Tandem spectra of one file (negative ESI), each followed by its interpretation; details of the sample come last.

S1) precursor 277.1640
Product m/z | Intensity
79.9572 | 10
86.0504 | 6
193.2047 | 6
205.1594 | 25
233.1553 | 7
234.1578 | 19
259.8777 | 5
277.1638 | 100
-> Ion formula probably C16H22NO3-. The selected precursor is its M+1 isotope peak. RT 633 s. Collision energy 35.

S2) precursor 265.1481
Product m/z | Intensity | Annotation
79.9571 | 2 | 
96.9598 | 100 | HO4S- loss of C12H24
173.5374 | 1 | 
265.1477 | 56 | precursor
-> [M-H]- of C12H26O4S: Dodecyl sulfate, CCCCCCCCCCCCOS(=O)(=O)O, or an isomer much like it. Class: Organic sulfuric acids and derivatives. Estimated probability 0.91. RT 630 s. Collision energy 35.
Possible structures for C12H26O4S [M-H]- (probability): 0.91 Dodecyl sulfate, CCCCCCCCCCCCOS(=O)(=O)O | 0.09 none of these

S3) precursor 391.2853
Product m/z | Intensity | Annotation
80.9211 | 1 | 
86.0421 | 1 | 
89.0241 | 4 | C3H5O3-
127.1052 | 1 | 
152.9955 | 5 | 
218.2367 | 1 | 
255.2328 | 32 | C16H31O2- loss of C8H8O2
256.2364 | 1 | 
333.2190 | 1 | 
391.2852 | 100 | precursor
-> [M-H]- of C24H40O4; probably Deoxycholic acid, CC(CCC(=O)O)C1CCC2C3CCC4CC(O)CCC4(C)C3CC(O)C12C or a near isomer. Class: Steroids and steroid derivatives. Estimated probability 0.76. RT 636 s. Collision energy 35.
Possible structures for C24H40O4 [M-H]- (probability): 0.19 Deoxycholic acid, CC(CCC(=O)O)C1CCC2C3CCC4CC(O)CCC4(C)C3CC(O)C12C | 0.04 CC(CCC(=O)O)C1CCC2C3CCC4CC(O)CCC4(C)C3C(O)CC12C | 0.04 Hyodeoxycholic acid, CC(CCC(=O)O)C1CCC2C3CC(O)C4CC(O)CCC4(C)C3CCC12C | 0.73 none of these

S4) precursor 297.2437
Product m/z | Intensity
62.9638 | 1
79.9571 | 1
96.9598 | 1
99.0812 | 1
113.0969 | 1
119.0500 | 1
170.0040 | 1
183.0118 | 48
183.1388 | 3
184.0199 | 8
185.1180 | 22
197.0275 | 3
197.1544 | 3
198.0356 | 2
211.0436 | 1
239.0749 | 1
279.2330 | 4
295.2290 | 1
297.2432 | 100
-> Ion C18H33O3-, likely [M-H]- of C18H34O3; structure open. RT 636 s. Collision energy 35.

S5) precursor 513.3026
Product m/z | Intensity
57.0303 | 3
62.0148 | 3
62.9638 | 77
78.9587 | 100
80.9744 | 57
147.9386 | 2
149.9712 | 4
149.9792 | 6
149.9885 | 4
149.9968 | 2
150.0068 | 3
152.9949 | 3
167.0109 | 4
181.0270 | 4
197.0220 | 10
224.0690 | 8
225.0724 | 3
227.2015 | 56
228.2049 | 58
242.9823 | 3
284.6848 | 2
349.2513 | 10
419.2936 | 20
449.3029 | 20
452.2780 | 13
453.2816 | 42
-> Tentatively the lipid LPC 14:0 (C22H46NO7P, [M+HCOO]-). The selected precursor is its M+1 isotope peak. Estimated probability 0.60. The spectrum may be mixed. RT 635 s. Collision energy 35.

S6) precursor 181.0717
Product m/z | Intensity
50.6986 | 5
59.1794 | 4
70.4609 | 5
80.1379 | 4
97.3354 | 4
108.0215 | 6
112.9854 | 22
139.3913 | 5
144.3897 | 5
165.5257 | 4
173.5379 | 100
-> Composition C6H13O6-; not identified further. A better scan would help confirm this. Some main peaks are unassigned, so the spectrum may be mixed. RT 635 s. Collision energy 35.

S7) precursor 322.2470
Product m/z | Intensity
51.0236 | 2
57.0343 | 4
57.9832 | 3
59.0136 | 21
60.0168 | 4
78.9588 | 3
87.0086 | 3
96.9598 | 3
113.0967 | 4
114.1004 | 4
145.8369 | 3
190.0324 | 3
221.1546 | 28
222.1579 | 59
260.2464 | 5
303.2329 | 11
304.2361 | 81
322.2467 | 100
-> Composition C20H33O3-; not identified further. The selected precursor is its M+1 isotope peak. RT 640 s. Collision energy 35.

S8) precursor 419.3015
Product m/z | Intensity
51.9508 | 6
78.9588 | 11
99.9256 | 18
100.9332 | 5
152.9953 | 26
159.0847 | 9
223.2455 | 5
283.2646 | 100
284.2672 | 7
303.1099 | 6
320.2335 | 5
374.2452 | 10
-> Ion formula probably C22H43O7-. RT 635 s. Collision energy 35.

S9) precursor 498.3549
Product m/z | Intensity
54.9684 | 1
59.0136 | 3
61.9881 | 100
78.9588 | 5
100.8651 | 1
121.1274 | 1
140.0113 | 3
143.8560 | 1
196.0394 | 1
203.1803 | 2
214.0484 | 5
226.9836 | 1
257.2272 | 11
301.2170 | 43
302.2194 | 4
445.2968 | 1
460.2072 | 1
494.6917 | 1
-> Formula candidates: C26H48N3O6- 0.27. RT 629 s. Collision energy 35.

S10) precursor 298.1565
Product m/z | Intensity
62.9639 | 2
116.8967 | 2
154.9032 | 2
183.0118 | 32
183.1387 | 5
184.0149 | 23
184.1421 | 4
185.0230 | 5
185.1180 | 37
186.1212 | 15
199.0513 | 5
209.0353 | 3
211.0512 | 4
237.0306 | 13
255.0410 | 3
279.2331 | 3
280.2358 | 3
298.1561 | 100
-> Ion C16H25O3S-, likely [M-H]- of C16H26O3S; structure open. Class: Benzene and substituted derivatives. The selected precursor is its M+1 isotope peak. Estimated probability 0.93. RT 635 s. Collision energy 35.

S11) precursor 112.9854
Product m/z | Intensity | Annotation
51.9027 | 2 | 
68.9954 | 100 | CF3- loss of CO2
84.9904 | 4 | 
85.8803 | 1 | 
85.9717 | 1 | 
104.9917 | 2 | 
110.0284 | 1 | 
112.9854 | 3 | precursor
-> Likely Trifluoroacetic acid, O=C(O)C(F)(F)F (C2HF3O2, [M-H]-). Estimated probability 0.81. RT 630 s. Collision energy 35.
Possible structures for C2HF3O2 [M-H]- (probability): 0.81 Trifluoroacetic acid, O=C(O)C(F)(F)F | 0.19 none of these

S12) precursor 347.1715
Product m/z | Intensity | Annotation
56.9243 | 9 | 
80.9743 | 9 | 
104.0281 | 9 | 
149.9706 | 20 | 
149.9792 | 21 | 
149.9880 | 20 | 
149.9975 | 19 | 
150.0053 | 12 | 
217.0720 | 40 | C9H13O6- loss of C7H14O2
247.1702 | 12 | 
285.1346 | 18 | C14H21O6- loss of C2H6O2
301.1656 | 100 | C15H25O6- loss of CH2O2
-> Ion formula probably C16H27O8-. A better scan would help confirm this. Estimated probability 0.72. RT 639 s. Collision energy 35.

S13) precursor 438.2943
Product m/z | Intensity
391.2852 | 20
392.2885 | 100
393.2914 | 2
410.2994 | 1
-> Composition C25H41O6-; not identified further. The selected precursor is its M+1 isotope peak. RT 636 s. Collision energy 35.

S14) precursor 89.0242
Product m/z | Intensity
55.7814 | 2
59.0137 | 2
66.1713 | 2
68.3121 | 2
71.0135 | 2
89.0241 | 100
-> [M-H]- of C3H6O3; a weak lead is Glyceraldehyde, O=CC(O)CO or something close to it. RT 638 s. Collision energy 35.

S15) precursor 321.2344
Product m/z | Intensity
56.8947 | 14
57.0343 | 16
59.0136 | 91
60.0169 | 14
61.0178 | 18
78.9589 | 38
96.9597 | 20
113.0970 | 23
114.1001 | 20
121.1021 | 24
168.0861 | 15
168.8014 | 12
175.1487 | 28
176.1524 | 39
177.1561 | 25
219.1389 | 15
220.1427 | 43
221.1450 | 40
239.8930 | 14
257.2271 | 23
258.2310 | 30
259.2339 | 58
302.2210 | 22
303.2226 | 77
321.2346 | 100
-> Mass differences fit H2O to 303.2226. RT 631 s. Collision energy 35.

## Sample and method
Sample origin: Homo sapiens
Acquired on: Thermo Fusion Tribrid Orbitrap
Sample: treatment: before FMT-AID; material: colon biopsy; clinical group: ulcerative colitis; factor: Pre-FMT; chromatography: Reversed phase; ACQUITY UPLC CSH C18 (100 x 1 mm, 1.7 um)
Dataset: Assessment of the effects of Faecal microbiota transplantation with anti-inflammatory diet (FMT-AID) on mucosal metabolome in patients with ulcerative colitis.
